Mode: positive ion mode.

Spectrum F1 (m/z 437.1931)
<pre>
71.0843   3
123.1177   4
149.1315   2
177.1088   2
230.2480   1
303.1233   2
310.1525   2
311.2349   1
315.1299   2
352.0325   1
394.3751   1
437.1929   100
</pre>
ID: Ion formula probably C24H30NaO6+. A better scan would help confirm this. Observed at 12.5 min.

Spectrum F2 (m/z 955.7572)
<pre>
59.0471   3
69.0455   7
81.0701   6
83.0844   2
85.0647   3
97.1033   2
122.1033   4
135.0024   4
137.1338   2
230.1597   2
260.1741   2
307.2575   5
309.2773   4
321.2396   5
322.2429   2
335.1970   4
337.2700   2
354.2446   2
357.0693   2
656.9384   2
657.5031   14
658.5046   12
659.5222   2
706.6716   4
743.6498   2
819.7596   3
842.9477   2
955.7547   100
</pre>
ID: Ion formula probably C57H104NaO9+. Observed at 12.6 min.
Annotated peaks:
- m/z 81.0701 C6H9+
- m/z 85.0647 C5H9O+
- m/z 321.2396 C18H34NaO3+
- m/z 337.2700 C19H38NaO3+
- m/z 657.5031 C39H70NaO6+
- m/z 743.6498 C46H88NaO5+
- m/z 955.7547 C57H104NaO9+ (precursor)

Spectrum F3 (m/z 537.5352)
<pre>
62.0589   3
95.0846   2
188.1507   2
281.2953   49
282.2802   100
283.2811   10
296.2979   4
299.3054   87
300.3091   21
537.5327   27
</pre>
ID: Tentatively N-[2-(hexadecanoylamino)ethyl]hexadecanamide, CCCCCCCCCCCCCCCC(=O)NCCNC(=O)CCCCCCCCCCCCCCC or a related isomer (C34H68N2O2, [M+H]+). (p = 0.67). Observed at 12.9 min.
Annotated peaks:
- m/z 281.2953 C18H37N2+
- m/z 282.2802 C18H36NO+
- m/z 299.3054 C18H39N2O+
- m/z 537.5327 C34H69N2O2+ (precursor)
Candidates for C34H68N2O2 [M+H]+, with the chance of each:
- 0.67 N-[2-(hexadecanoylamino)ethyl]hexadecanamide, CCCCCCCCCCCCCCCC(=O)NCCNC(=O)CCCCCCCCCCCCCCC
- 0.33 other

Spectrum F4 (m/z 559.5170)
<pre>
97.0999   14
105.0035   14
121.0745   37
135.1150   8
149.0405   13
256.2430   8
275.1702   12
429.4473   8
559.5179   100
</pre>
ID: Ion formula C34H68N2NaO2+; adduct and structure open. This ion alone may not settle the call. Observed at 13.0 min.

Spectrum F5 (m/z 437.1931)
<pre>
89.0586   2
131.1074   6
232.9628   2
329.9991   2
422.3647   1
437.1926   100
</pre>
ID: Ion formula probably C24H30NaO6+. A better scan would help confirm this. Observed at 13.1 min.

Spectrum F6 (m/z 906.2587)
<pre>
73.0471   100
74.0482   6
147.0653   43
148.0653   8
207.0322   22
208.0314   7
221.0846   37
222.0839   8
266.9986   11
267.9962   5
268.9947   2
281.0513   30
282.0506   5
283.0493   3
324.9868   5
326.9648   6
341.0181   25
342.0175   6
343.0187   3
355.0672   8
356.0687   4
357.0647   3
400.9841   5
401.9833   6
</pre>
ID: Likely siloxane background ion. (p = 0.95). Observed at 13.2 min.

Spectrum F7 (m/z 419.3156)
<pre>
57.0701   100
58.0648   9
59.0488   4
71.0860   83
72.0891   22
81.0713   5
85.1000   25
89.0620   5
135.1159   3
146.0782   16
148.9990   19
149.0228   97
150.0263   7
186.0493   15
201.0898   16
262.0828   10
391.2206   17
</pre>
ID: Tentatively Diisononyl phthalate, CC(C)CCCCCCOC(=O)c1ccccc1C(=O)OCCCCCCC(C)C or a related isomer (C26H42O4, [M+H]+). Class: Benzene and substituted derivatives. A better scan would help confirm this. (p = 0.65). Observed at 13.4 min.
Annotated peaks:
- m/z 57.0701 C4H9+
- m/z 71.0860 C5H11+
- m/z 149.0228 C8H5O3+
- m/z 201.0898 C13H13O2+
Candidates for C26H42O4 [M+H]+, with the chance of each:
- 0.34 Diisononyl phthalate, CC(C)CCCCCCOC(=O)c1ccccc1C(=O)OCCCCCCC(C)C
- 0.08 Bis(3,5,5-trimethylhexyl) phthalate, CC(CCOC(=O)c1ccccc1C(=O)OCCC(C)CC(C)(C)C)CC(C)(C)C
- 0.06 CC(C)CCCCCCCOC(=O)c1ccccc1C(=O)OCCCCCC(C)C
- 0.03 Dinonyl phthalate, CCCCCCCCCOC(=O)c1ccccc1C(=O)OCCCCCCCCC
- 0.03 bis(2,6-dimethylheptyl) benzene-1,2-dicarboxylate, CC(C)CCCC(C)COC(=O)c1ccccc1C(=O)OCC(C)CCCC(C)C
- 0.46 other

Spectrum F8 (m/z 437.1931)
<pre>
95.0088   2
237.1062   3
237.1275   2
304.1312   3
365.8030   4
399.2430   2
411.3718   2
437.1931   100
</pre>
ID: Ion formula probably C24H30NaO6+. A better scan would help confirm this. Observed at 13.6 min.

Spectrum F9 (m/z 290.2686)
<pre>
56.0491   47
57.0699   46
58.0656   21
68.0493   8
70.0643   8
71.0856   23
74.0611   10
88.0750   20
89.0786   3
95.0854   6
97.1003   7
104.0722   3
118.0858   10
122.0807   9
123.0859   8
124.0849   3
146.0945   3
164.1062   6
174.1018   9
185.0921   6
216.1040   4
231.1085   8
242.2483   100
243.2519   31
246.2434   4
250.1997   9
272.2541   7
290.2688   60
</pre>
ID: Tentatively N,N-bis(2-hydroxyethyl)dodecan-1-amine oxide, CCCCCCCCCCCC[N+]([O-])(CCO)CCO or a related isomer (C16H35NO3, [M+H]+). (p = 0.51). Observed at 14.2 min.
Annotated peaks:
- m/z 56.0491 C3H6N+
- m/z 57.0699 C4H9+
- m/z 58.0656 C3H8N+
- m/z 68.0493 C4H6N+
- m/z 70.0643 C4H8N+
- m/z 71.0856 C5H11+
- m/z 88.0750 C4H10NO+
- m/z 95.0854 C7H11+
- m/z 97.1003 C7H13+
- m/z 118.0858 C5H12NO2+
- m/z 122.0807 C4H12NO3+
- m/z 242.2483 C15H32NO+
- m/z 246.2434 C14H32NO2+
- m/z 290.2688 C16H36NO3+ (precursor)
Candidates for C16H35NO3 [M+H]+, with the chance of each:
- 0.43 N,N-bis(2-hydroxyethyl)dodecan-1-amine oxide, CCCCCCCCCCCC[N+]([O-])(CCO)CCO
- 0.57 other

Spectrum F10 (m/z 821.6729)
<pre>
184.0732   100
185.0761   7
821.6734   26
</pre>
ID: Ion formula probably C45H94N2O8P+. (p = 0.65). Observed at 14.4 min.
Annotated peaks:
- m/z 184.0732 C5H15NO4P+
- m/z 821.6734 C45H94N2O8P+ (precursor)

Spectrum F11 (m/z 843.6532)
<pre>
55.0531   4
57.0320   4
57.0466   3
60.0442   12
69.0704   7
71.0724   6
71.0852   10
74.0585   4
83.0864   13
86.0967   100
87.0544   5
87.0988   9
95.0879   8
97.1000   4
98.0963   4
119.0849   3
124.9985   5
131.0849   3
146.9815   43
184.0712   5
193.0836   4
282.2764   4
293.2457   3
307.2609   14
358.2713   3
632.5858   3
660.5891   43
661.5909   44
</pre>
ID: Likely formula C45H93N2O8P ([M+Na]+, ion C45H93N2NaO8P+). (p = 0.77). Observed at 14.4 min.
Annotated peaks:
- m/z 60.0442 C2H6NO+
- m/z 69.0704 C5H9+
- m/z 71.0852 C5H11+
- m/z 83.0864 C6H11+
- m/z 86.0967 C5H12N+
- m/z 87.0544 C3H7N2O+
- m/z 124.9985 C4HN2O3+
- m/z 146.9815 C2H5NaO4P+
- m/z 307.2609 C18H36NaO2+

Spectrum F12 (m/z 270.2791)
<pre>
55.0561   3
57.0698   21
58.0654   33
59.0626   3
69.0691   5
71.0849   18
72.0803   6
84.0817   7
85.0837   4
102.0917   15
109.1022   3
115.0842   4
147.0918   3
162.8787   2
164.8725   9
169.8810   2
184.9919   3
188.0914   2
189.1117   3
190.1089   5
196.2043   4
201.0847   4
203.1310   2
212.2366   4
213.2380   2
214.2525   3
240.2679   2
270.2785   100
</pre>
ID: Likely formula C17H36NO ([M]+, ion C17H36NO+). (p = 0.83). Observed at 14.5 min.
Annotated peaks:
- m/z 57.0698 C4H9+
- m/z 58.0654 C3H8N+
- m/z 69.0691 C5H9+
- m/z 71.0849 C5H11+
- m/z 72.0803 C4H10N+
- m/z 84.0817 C5H10N+
- m/z 102.0917 C5H12NO+
- m/z 212.2366 C14H30N+
- m/z 214.2525 C14H32N+
- m/z 240.2679 C16H34N+
- m/z 270.2785 C17H36NO+ (precursor)
Candidates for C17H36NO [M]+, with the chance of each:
- 0.26 dodecyl-[(E)-3-hydroxyprop-1-enyl]-dimethylazanium, CCCCCCCCCCCC[N+](C)(C)C=CCO
- 0.10 dodecyl-dimethyl-(oxiran-2-ylmethyl)azanium, CCCCCCCCCCCC[N+](C)(C)CC1CO1
- 0.04 dodecyl-dimethyl-(2-oxopropyl)azanium, CCCCCCCCCCCC[N+](C)(C)CC(C)=O
- 0.60 other

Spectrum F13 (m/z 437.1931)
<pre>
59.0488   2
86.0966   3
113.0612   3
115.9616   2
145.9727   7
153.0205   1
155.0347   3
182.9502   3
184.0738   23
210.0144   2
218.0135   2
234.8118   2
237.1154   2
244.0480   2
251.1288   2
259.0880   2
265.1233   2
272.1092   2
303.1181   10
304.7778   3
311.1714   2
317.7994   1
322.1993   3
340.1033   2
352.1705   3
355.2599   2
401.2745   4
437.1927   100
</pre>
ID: Fragments with one fitting formula: 86.0966 C5H12N+, 59.0488 C3H7O+. Observed at 14.6 min.

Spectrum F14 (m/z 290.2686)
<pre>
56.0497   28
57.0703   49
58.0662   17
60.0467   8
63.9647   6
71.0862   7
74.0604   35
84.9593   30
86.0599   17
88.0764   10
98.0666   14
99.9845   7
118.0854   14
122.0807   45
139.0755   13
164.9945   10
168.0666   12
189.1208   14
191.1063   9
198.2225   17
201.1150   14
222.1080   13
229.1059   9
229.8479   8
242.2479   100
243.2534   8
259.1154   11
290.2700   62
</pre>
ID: Likely formula C16H35NO3 ([M+H]+, ion C16H36NO3+). Class: Organonitrogen compounds. (p = 0.83). Observed at 14.9 min.
Annotated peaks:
- m/z 56.0497 C3H6N+
- m/z 57.0703 C4H9+
- m/z 71.0862 C5H11+
- m/z 74.0604 C3H8NO+
- m/z 86.0599 C4H8NO+
- m/z 88.0764 C4H10NO+
- m/z 118.0854 C5H12NO2+
- m/z 122.0807 C4H12NO3+
- m/z 198.2225 C13H28N+
- m/z 242.2479 C15H32NO+
- m/z 290.2700 C16H36NO3+ (precursor)
Candidates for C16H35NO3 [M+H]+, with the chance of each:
- 0.41 N,N-bis(2-hydroxyethyl)dodecan-1-amine oxide, CCCCCCCCCCCC[N+]([O-])(CCO)CCO
- 0.59 other

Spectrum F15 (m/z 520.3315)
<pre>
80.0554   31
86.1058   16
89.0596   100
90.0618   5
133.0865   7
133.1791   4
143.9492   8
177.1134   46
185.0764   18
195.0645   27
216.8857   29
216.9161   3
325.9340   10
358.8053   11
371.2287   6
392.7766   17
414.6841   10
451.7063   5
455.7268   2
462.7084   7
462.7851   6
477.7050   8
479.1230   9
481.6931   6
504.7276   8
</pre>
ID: Likely undecaethylene glycol, OCCOCCOCCOCCOCCOCCOCCOCCOCCOCCOCCO (C22H46O12, [M+NH4]+). Observed at 15.2 min.

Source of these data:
Source: Tunicata
Mass spectrometer: 6545 Q-TOF LC/MS
Preparation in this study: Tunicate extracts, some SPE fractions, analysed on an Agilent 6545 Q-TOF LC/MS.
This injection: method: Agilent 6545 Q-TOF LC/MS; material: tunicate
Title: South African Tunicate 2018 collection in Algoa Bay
